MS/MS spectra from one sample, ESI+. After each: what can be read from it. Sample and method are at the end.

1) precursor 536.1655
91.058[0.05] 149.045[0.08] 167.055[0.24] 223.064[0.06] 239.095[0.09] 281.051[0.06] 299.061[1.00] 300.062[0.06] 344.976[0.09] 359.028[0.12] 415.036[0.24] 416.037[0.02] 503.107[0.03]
Likely siloxane background ion. (p = 0.95). RT = 3530 s

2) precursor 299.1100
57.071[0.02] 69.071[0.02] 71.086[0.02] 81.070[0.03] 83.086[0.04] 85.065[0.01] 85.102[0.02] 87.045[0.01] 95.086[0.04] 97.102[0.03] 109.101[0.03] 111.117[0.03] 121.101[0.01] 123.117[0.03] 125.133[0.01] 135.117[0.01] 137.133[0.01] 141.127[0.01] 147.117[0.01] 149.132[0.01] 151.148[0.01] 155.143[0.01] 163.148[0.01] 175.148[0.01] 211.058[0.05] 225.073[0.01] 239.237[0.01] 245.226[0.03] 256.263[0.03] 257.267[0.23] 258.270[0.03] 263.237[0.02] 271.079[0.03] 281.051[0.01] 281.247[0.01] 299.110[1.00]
Best ion formula, uncertain: C12H20NaO7+. This spectrum alone may not be enough to confirm it. (p = 0.68). RT = 3481 s.
Structure candidates for C12H20O7 [M+Na]+, most likely first: Triethyl citrate, CCOC(=O)CC(O)(CC(=O)OCC)C(=O)OCC 0.23; something else 0.77
Peak formulas, by exact mass: 57.071 = C4H9+; 69.071 = C5H9+; 71.086 = C5H11+; 81.070 = C6H9+; 83.086 = C6H11+; 85.065 = C5H9O+; 85.102 = C6H13+; 95.086 = C7H11+; 97.102 = C7H13+; 109.101 = C8H13+; 111.117 = C8H15+; 121.101 = C9H13+; 123.117 = C9H15+; 125.133 = C9H17+; 137.133 = C10H17+; 147.117 = C11H15+; 211.058 = C8H12NaO5+ (loss of C4H8O2); 225.073 = C9H14NaO5+ (loss of C3H6O2); 271.079 = C10H16NaO7+ (loss of C2H4); 299.110 = C12H20NaO7+ precursor

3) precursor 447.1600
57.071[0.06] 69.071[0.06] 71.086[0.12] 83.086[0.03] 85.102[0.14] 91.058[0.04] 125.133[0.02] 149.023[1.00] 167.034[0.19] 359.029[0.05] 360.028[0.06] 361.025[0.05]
Likely metal adduct ion. (p = 0.54). RT = 3539 s

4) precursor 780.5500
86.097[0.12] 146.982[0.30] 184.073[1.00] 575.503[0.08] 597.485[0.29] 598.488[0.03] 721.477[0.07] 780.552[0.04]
Best ion formula, uncertain: C42H80NNaO8P+. Likely class: Glycerophospholipids. (p = 0.62). RT = 3504 s.
Peak formulas, by exact mass: 86.097 = C5H12N+; 146.982 = C2H5NaO4P+; 721.477 = C39H71NaO8P+ (loss of C3H9N); 780.552 = C42H80NNaO8P+ precursor

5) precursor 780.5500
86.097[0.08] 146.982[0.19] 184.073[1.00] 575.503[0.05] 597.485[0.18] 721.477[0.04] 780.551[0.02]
Best ion formula, uncertain: C42H80NNaO8P+. Likely class: Glycerophospholipids. (p = 0.62). RT = 3536 s.
Peak formulas, by exact mass: 86.097 = C5H12N+; 146.982 = C2H5NaO4P+; 575.503 = C35H68NaO4+; 597.485 = C37H66NaO4+; 780.551 = C42H80NNaO8P+ precursor

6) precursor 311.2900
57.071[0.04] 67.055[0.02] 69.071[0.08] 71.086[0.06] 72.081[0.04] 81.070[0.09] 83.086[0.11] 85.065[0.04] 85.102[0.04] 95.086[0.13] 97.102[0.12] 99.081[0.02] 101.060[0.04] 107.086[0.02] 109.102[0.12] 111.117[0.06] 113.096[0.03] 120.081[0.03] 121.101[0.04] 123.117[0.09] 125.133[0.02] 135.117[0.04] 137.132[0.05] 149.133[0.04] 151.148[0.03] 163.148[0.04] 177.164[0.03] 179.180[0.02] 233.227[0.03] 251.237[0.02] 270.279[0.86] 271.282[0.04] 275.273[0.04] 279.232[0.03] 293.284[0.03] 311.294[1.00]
Low-mass fragments fit 111.117 C8H15+, 109.102 C8H13+, 97.102 C7H13+, 95.086 C7H11+, 85.102 C6H13+, 83.086 C6H11+, 81.070 C6H9+, 71.086 C5H11+, 69.071 C5H9+. RT = 3494 s

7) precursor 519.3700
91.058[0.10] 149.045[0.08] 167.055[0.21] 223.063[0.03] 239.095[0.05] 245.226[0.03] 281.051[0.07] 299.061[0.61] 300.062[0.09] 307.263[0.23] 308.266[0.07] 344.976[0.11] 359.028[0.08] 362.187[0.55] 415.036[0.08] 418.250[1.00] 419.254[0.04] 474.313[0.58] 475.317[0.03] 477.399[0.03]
Precursor loses C2H7N to 474.313. Low-mass fragments fit 149.045 C5H9O5+. RT = 3515 s

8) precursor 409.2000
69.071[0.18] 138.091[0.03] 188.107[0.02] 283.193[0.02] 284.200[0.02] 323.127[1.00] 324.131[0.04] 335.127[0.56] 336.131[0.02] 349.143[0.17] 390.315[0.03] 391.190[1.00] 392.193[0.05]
C25H29O5+; most likely C25H28O5 as [M+H]+. No structure assigned. RT = 3528 s

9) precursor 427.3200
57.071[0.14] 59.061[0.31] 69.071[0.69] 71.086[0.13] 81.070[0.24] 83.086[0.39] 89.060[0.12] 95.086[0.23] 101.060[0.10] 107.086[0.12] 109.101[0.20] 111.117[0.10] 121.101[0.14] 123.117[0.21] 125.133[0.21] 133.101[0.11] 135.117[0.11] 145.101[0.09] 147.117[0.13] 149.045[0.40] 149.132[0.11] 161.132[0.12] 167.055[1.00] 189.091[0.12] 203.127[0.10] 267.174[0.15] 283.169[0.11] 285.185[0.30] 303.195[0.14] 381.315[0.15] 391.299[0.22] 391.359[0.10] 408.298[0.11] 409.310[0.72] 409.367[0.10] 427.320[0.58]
Best ion formula, uncertain: C28H43O3+. (p = 0.77). RT = 3508 s.
Peak formulas, by exact mass: 57.071 = C4H9+; 69.071 = C5H9+; 71.086 = C5H11+; 81.070 = C6H9+; 83.086 = C6H11+; 95.086 = C7H11+; 101.060 = C5H9O2+; 107.086 = C8H11+; 109.101 = C8H13+; 111.117 = C8H15+; 121.101 = C9H13+; 123.117 = C9H15+; 125.133 = C9H17+; 133.101 = C10H13+; 135.117 = C10H15+; 145.101 = C11H13+; 147.117 = C11H15+; 149.132 = C11H17+; 161.132 = C12H17+; 189.091 = C12H13O2+; 267.174 = C19H23O+; 283.169 = C19H23O2+; 285.185 = C19H25O2+; 303.195 = C19H27O3+; 381.315 = C27H41O+ (loss of CH2O2); 409.310 = C28H41O2+ (loss of H2O); 427.320 = C28H43O3+ precursor

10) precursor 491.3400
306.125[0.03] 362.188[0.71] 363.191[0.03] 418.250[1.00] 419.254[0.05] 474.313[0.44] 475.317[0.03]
Ranked ion formulas (unconfirmed): C30H43N4O2+ 0.26. RT = 3517 s

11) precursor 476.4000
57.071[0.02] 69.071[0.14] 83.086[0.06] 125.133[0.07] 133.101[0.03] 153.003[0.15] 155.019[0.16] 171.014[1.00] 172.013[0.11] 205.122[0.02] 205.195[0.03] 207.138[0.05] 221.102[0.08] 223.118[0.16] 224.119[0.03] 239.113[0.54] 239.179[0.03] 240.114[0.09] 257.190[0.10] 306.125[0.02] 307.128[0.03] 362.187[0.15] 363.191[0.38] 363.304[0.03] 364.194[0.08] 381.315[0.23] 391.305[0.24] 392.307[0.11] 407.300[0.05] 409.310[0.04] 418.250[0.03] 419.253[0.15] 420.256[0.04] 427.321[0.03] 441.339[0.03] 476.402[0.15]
Low-mass fragments fit 125.133 C9H17+, 83.086 C6H11+, 69.071 C5H9+. RT = 3534 s

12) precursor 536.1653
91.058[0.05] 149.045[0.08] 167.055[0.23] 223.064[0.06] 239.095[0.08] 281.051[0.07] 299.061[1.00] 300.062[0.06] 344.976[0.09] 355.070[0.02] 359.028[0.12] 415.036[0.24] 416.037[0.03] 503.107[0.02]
Likely siloxane background ion. (p = 0.95). RT = 3482 s

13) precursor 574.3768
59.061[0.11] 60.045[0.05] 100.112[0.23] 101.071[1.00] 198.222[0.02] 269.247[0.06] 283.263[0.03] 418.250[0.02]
Low-mass fragments fit 101.071 C4H9N2O+, 100.112 C6H14N+, 59.061 C2H7N2+. RT = 3517 s

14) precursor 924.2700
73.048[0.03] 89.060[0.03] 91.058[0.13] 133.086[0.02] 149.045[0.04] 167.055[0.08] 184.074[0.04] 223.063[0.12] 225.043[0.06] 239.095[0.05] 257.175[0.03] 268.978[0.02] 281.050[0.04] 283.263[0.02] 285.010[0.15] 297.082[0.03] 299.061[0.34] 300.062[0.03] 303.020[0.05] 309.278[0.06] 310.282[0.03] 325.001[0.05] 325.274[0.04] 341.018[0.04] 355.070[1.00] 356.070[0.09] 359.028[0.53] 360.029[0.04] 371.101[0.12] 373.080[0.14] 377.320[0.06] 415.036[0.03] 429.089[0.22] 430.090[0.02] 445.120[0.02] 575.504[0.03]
Likely siloxane background ion. (p = 0.95). RT = 3495 s

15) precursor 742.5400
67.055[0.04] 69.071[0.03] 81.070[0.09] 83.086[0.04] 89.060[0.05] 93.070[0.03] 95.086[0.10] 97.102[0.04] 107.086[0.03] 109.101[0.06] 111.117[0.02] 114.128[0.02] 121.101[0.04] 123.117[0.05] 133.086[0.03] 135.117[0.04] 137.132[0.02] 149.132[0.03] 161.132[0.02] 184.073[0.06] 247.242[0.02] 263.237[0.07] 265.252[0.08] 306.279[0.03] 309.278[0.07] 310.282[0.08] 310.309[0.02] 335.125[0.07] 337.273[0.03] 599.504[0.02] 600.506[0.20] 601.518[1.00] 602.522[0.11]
Composition C41H77NO8P+; not identified further. RT = 3537 s

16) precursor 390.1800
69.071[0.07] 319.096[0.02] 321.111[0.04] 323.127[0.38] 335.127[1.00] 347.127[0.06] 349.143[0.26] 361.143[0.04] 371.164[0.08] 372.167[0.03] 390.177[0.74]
Low-mass fragments fit 69.071 C5H9+. Ranked ion formulas (unconfirmed): C23H24N3O3+ 0.14. RT = 3541 s

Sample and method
Organism or sample type: Aspergillus nidulans
Mass spectrometer: Q Exactive
Preparation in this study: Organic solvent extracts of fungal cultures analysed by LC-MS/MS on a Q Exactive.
Genotype: wild type
Extract: organic solvent extract
Strain: FGSC A4
Project: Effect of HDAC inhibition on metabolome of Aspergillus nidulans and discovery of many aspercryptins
